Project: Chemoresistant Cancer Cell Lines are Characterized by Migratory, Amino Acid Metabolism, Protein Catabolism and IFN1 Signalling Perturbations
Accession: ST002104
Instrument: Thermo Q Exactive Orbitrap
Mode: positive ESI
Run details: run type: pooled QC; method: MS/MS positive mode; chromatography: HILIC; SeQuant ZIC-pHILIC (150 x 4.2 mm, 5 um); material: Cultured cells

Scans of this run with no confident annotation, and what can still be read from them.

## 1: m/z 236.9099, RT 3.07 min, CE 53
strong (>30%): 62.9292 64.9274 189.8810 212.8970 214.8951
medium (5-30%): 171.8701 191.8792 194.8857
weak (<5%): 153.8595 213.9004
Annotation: Likely inorganic or metal-containing ion. (p = 0.80) The spectrum may be mixed.

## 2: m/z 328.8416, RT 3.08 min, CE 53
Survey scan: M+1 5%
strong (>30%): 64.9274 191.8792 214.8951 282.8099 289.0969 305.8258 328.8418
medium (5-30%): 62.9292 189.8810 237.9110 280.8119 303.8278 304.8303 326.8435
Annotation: Likely inorganic or metal-containing ion. (p = 0.80)

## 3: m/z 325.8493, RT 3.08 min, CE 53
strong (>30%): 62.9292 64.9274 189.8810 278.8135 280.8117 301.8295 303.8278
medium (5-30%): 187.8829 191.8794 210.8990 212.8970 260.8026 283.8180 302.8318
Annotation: Likely inorganic or metal-containing ion. (p = 0.80)

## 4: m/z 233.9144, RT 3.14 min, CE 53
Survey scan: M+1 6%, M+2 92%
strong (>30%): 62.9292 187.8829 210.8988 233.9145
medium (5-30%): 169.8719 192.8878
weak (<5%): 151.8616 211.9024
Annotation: Likely inorganic or metal-containing ion. (p = 0.80)

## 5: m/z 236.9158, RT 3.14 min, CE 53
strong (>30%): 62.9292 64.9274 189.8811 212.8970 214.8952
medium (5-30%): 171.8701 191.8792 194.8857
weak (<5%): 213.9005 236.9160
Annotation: Likely inorganic or metal-containing ion. (p = 0.80)

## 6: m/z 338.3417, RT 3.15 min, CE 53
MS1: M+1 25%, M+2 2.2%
strong (>30%): 69.0700 [C5H9+] 83.0856 [C6H11+] 97.1013 [C7H13+] 321.3148 [C22H41O+ loss of NH3] 338.3414 [C22H44NO+ precursor]
medium (5-30%): 57.0701 [C4H9+] 67.0544 [C5H7+] 71.0856 [C5H11+] 81.0700 [C6H9+] 95.0856 [C7H11+] 109.1013 [C8H13+] 111.1170 [C8H15+] 135.1169 [C10H15+] 303.3045 [C22H39+ loss of H2O + NH3]
Annotation: Ion C22H44NO+, likely [M+H]+ of C22H43NO; structure open. Class: Fatty Acyls. (p = 0.94)

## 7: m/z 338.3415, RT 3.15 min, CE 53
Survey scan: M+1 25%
strong (>30%): 69.0700 [C5H9+] 83.0857 [C6H11+] 97.1014 [C7H13+] 100.1122 [C6H14N+] 210.1491 276.7278 338.3416 [C22H44NO+ precursor]
medium (5-30%): 57.0701 [C4H9+] 81.0700 [C6H9+] 95.0857 [C7H11+] 182.1540 [C11H20NO+] 227.1755 303.3047 [C22H39+ loss of H2O + NH3] 321.3148 [C22H41O+ loss of NH3]
Annotation: Likely the lipid FA 22:1 amide (C22H43NO, [M+H]+). (p = 0.80)

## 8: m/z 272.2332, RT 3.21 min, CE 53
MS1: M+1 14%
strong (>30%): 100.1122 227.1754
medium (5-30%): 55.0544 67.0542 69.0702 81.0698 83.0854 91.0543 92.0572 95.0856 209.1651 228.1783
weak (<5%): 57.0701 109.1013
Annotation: Mass differences fit C2H7N to 227.1754. Tentative formulas, best first: C14H30N3O2+ (84% of fragment height). The first would be C14H29N3O2 as [M+H]+. Assuming C14H30N3O2+: peaks explained: 227.1754 C12H23N2O2+, 209.1651 C12H21N2O+, 109.1013 C8H13+, 100.1122 C6H14N+, 95.0856 C7H11+, 91.0543 C7H7+, 83.0854 C6H11+, 81.0698 C6H9+, 69.0702 C5H9+, 67.0542 C5H7+, 55.0544 C4H7+. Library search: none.

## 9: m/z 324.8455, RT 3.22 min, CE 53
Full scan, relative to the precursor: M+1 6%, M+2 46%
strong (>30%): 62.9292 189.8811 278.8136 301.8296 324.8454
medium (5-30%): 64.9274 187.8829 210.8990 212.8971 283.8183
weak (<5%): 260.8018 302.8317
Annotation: Likely inorganic or metal-containing ion. (p = 0.80)

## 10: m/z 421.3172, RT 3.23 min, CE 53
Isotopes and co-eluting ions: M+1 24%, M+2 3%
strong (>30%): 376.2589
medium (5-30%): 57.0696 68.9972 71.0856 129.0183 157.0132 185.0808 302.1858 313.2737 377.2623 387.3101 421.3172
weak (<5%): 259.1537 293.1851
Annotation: Mass differences fit C2H7N to 376.2589. Small ions: 157.0132 C6H5O5+, 129.0183 C5H5O4+, 71.0856 C5H11+, 57.0696 C4H9+. Tentative formulas, best first: C23H41N4O3+ (55% of fragment height). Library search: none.

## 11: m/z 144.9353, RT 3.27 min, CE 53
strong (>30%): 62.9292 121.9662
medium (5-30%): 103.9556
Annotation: Likely inorganic or metal-containing ion. (p = 0.80) The spectrum may be mixed.

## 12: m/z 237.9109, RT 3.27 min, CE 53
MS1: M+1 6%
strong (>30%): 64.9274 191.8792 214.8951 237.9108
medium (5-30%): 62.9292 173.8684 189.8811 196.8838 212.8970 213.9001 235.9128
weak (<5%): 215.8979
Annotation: Likely inorganic or metal-containing ion. (p = 0.80)

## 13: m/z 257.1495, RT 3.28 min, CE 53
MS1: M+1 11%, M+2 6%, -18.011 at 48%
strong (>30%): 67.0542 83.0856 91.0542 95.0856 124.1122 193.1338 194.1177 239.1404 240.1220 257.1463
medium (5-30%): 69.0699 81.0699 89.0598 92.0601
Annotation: Mass differences fit CH2O2 + H2O to 193.1338. Small ions: 124.1122 C8H14N+, 95.0856 C7H11+, 91.0542 C7H7+, 89.0598 C4H9O2+, 83.0856 C6H11+, 81.0699 C6H9+, 69.0699 C5H9+, 67.0542 C5H7+. Formula: undetermined. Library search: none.

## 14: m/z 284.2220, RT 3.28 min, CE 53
strong (>30%): 57.0701 [C4H9+] 85.0648 [C5H9O+] 107.0856 [C8H11+] 114.9614 171.0241 207.1743 [C14H23O+ loss of C2H7NO2] 235.1683
medium (5-30%): 67.0543 [C5H7+] 69.0700 [C5H9+] 79.0542 [C6H7+] 81.0699 [C6H9+] 91.0544 [C7H7+] 95.0857 [C7H11+] 105.0697 [C8H9+]
Annotation: [M+NH4]+ of C16H26O3; best candidate, uncertain: Juvabione, COC(=O)C1=CCC(C(C)CC(=O)CC(C)C)CC1. (p = 0.53) The spectrum may be mixed.
Structure candidates for C16H26O3 [M+NH4]+, most likely first: Juvabione, COC(=O)C1=CCC(C(C)CC(=O)CC(C)C)CC1 (53%); COC(=O)C1(C(CC(C)C)C(=O)C(C)C)CC=CC1 (4%); none of these (43%)

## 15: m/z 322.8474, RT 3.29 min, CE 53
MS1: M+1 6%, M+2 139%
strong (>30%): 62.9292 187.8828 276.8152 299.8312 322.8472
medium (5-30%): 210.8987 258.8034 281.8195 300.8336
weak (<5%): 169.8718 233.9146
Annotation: Likely inorganic or metal-containing ion. (p = 0.80)

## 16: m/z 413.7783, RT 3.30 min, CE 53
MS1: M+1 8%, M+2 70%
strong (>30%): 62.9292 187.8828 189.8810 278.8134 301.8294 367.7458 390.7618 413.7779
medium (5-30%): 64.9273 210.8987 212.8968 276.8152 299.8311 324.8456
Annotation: Likely inorganic or metal-containing ion. (p = 0.80)

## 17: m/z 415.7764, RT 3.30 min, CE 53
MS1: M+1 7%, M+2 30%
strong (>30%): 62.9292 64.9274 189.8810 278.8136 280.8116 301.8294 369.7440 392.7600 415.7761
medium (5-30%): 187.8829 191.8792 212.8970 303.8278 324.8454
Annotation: Likely inorganic or metal-containing ion. (p = 0.80)

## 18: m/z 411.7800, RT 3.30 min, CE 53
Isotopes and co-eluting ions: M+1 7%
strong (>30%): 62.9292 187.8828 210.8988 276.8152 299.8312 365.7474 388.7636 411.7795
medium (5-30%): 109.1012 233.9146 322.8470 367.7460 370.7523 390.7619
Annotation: Likely inorganic or metal-containing ion. (p = 0.80)

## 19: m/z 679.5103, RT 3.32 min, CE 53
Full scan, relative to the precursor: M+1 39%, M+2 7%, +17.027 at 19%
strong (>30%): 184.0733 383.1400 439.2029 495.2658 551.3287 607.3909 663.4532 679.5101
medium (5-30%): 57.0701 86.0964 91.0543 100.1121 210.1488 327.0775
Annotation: Small ions: 100.1121 C6H14N+, 91.0543 C7H7+, 86.0964 C5H12N+, 57.0701 C4H9+. Formula: undetermined. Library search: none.

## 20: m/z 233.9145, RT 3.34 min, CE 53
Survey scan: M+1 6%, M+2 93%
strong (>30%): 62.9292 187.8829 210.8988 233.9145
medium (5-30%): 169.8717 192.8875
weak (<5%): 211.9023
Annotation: Likely inorganic or metal-containing ion. (p = 0.80)

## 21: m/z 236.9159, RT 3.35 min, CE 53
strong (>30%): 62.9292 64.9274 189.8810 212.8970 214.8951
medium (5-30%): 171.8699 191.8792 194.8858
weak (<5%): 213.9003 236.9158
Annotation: Likely inorganic or metal-containing ion. (p = 0.80)

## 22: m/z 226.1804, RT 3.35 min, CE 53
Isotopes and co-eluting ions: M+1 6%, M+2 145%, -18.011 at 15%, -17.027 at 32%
strong (>30%): 100.1122 [C6H14N+]
medium (5-30%): 83.0856 [C6H11+] 209.1649
Annotation: Best ion formula, uncertain: C13H24NO2+. (p = 0.69)

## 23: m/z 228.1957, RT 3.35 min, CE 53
strong (>30%): 100.1122 [C6H14N+]
medium (5-30%): 83.0856 [C6H11+] 101.1155 209.1648
weak (<5%): 95.0855 210.1683
Annotation: Best ion formula, uncertain: C13H26NO2+. The call may need more than this one scan. (p = 0.83) The spectrum may be mixed.
Structure candidates for C13H25NO2 [M+H]+, most likely first: 13-aminotridec-8-enoic acid, NCCCCC=CCCCCCCC(=O)O (46%); none of these (54%)

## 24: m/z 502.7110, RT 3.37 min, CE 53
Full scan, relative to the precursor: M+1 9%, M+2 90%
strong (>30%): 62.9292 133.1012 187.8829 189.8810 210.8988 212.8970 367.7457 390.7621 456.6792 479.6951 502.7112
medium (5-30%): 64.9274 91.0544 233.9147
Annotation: Likely inorganic or metal-containing ion. (p = 0.80)

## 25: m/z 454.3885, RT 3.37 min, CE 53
strong (>30%): 85.0285 [C4H5O2+] 100.1122 [C6H14N+] 209.1648 210.1493 [C12H20NO2+] 454.3903 [C27H52NO4+ precursor]
medium (5-30%): 55.0544 [C4H7+] 60.0810 [C3H10N+] 83.0856 [C6H11+] 182.1541 [C11H20NO+] 210.1684 211.1519 226.1910 435.3331 436.3352
Annotation: Best ion formula, uncertain: C27H52NO4+. (p = 0.54) The spectrum may be mixed.

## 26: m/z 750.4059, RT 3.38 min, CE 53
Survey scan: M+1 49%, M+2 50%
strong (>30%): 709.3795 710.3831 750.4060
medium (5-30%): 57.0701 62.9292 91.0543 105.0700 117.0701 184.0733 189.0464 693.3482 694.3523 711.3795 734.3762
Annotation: Small ions: 117.0701 C9H9+, 105.0700 C8H9+, 91.0543 C7H7+, 57.0701 C4H9+. Formula: undetermined. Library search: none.

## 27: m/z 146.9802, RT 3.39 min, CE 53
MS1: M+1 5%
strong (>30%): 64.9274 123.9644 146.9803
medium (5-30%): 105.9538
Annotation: Likely inorganic or metal-containing ion. (p = 0.80)

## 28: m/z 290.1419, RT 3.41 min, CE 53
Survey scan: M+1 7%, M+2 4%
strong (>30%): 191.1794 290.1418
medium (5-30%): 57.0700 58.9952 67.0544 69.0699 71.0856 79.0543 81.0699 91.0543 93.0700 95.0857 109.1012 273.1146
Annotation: Mass differences fit NH3 to 273.1146. Small ions: 109.1012 C8H13+, 95.0857 C7H11+, 93.0700 C7H9+, 91.0543 C7H7+, 81.0699 C6H9+, 79.0543 C6H7+, 71.0856 C5H11+, 69.0699 C5H9+, 67.0544 C5H7+, 57.0700 C4H9+. Formula: undetermined. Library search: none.

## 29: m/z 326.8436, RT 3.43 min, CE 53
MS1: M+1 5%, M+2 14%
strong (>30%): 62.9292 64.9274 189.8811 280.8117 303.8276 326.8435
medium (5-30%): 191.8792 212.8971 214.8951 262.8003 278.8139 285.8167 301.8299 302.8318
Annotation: Likely inorganic or metal-containing ion. (p = 0.80)
